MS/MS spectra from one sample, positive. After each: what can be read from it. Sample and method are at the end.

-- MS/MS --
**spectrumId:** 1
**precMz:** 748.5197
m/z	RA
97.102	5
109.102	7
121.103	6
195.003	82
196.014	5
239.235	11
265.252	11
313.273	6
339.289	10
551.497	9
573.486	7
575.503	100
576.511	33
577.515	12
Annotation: Ion formula probably C40H76O10P+. Eluted at 444 s.

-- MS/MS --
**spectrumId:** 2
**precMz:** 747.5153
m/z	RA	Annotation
95.085	8	C7H11+
109.099	9
195.003	99
239.235	8
247.242	10	C18H31+
265.252	22	C18H33O+
313.274	8	C19H37O3+
339.290	7	C21H39O3+
551.501	10	C35H67O4+
575.501	100	C37H67O4+
576.504	37
577.522	18
604.544	6
744.495	8
Annotation: C40H76O10P+; most likely C40H75O10P as [M+H]+. No structure assigned. Likely class: Glycerophospholipids. Eluted at 439 s.

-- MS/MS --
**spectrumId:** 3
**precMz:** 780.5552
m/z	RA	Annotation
124.999	6
133.982	5
146.981	18	C2H5NaO4P+
184.074	100
198.973	5
207.998	7	C3H8NNaO6P+
286.000	4
299.037	5
355.148	5
575.502	11
576.506	8
597.487	11
721.481	5
721.515	7
Annotation: Ion formula probably C42H80NNaO8P+. Likely class: Glycerophospholipids. Eluted at 406 s.

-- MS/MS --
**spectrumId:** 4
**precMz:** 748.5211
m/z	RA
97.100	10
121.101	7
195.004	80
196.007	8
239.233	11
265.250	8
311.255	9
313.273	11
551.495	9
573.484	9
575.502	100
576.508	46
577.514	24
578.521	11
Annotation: Ion formula probably C40H76O10P+. Eluted at 442 s.

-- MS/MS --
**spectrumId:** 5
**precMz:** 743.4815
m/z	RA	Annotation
123.117	7	C9H15+
167.055	10	C5H11O6+
195.002	100	C3H9NaO6P+
239.095	7
239.239	5
240.104	5
299.058	15
311.256	6	C17H36NaO3+
313.274	5	C19H37O3+
359.025	10
549.483	8	C33H66NaO4+
572.486	8
573.486	6
575.504	33	C37H67O4+
Annotation: C38H73NaO10P+; most likely C38H73O10P as [M+Na]+. No structure assigned. Likely class: Glycerophospholipids. Eluted at 399 s.

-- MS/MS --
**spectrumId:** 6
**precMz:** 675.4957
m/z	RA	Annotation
109.103	8
135.117	11	C10H15+
155.010	25	C3H8O5P+
239.237	24	C16H31O+
247.244	12
261.226	9
265.254	19	C18H33O+
313.276	11
339.291	11	C21H39O3+
574.488	18
575.503	22	C37H67O4+ (loss of H5O4P)
577.518	100	C37H69O4+ (loss of H3PO4)
578.526	22
579.535	9	C37H71O4+ (loss of HO4P)
Annotation: Tentatively the lipid PA 34:1 (C37H71O8P, [M+H]+). A better scan would help confirm this. Eluted at 465 s.

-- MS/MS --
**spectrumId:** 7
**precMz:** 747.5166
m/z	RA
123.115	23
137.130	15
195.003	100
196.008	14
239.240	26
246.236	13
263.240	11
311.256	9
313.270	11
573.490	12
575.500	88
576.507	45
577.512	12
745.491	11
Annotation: Ion formula C40H76O10P+; adduct and structure open. A better scan would help confirm this. Eluted at 406 s.

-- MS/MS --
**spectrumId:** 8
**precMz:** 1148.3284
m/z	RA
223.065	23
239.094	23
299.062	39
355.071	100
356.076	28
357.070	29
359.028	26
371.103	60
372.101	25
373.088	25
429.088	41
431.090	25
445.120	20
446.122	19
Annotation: Reads as siloxane background ion. Eluted at 465 s.

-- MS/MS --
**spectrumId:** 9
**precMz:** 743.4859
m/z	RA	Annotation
123.122	4
135.118	4	C10H15+
167.056	8
195.004	100	C3H9NaO6P+
196.003	7
225.045	7
239.088	5	C10H16NaO5+
285.001	4
299.065	18	C11H17NaO6P+
359.024	6
549.476	4
571.466	8
575.496	14
743.486	5	C38H73NaO10P+ (precursor)
Annotation: C38H73NaO10P+; most likely C38H73O10P as [M+Na]+. No structure assigned. Likely class: Glycerophospholipids. A better scan would help confirm this. Eluted at 398 s.

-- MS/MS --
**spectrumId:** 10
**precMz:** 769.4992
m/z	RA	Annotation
176.991	3
184.074	17
195.004	100	C3H9NaO6P+
198.976	10	C5H5NaO5P+
239.237	2
265.254	2
575.509	6
576.511	3
577.520	7	C37H69O4+
597.482	8
767.482	5
769.507	4	C40H75NaO10P+ (precursor)
Annotation: C40H75NaO10P+; most likely C40H75O10P as [M+Na]+. No structure assigned. Likely class: Glycerophospholipids. Eluted at 472 s.

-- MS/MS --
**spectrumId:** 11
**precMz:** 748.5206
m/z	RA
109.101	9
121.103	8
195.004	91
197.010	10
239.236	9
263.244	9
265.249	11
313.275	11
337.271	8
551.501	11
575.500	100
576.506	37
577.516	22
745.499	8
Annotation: Ion formula probably C40H76O10P+. The selected precursor is its M+1 isotope peak. Eluted at 443 s.

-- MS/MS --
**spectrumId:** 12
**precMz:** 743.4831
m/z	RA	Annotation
109.103	5
120.965	4
176.993	6	C3H7NaO5P+
184.074	5
195.003	100	C3H9NaO6P+
196.006	12
239.236	7	C16H31O+
300.064	4
339.286	6	C19H40NaO3+
359.030	5
549.480	5
573.480	5
575.509	14
743.479	5	C38H73NaO10P+ (precursor)
Annotation: C38H73NaO10P+; most likely C38H73O10P as [M+Na]+. No structure assigned. Likely class: Glycerophospholipids. Eluted at 411 s.

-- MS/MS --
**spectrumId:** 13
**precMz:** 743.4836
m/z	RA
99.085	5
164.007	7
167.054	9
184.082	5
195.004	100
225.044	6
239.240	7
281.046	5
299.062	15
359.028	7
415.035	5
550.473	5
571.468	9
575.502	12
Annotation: Ion formula probably C38H73NaO10P+. Eluted at 396 s.

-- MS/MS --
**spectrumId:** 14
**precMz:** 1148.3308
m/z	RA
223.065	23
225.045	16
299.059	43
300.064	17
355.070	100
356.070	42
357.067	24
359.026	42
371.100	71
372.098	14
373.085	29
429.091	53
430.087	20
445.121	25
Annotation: Reads as siloxane background ion. Eluted at 472 s.

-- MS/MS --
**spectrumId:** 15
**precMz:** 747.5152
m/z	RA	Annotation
95.085	17	C7H11+
121.105	9
195.004	75
196.006	11
239.238	13
263.239	12
265.252	19	C18H33O+
308.304	8
313.277	11
337.269	14
551.510	9
575.503	100	C37H67O4+
576.511	39	C37H68O4+•
577.506	10
Annotation: Ion formula probably C40H76O10P+. Eluted at 409 s.

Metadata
Acquired on: maXis
Extract: methanol (100%)
Run type: standard
Material: standard mix: sulfamethazine, sulfamethizole, sulfachloropyridazine, sulfadimethoxine, amitriptyline, coumarin
Method: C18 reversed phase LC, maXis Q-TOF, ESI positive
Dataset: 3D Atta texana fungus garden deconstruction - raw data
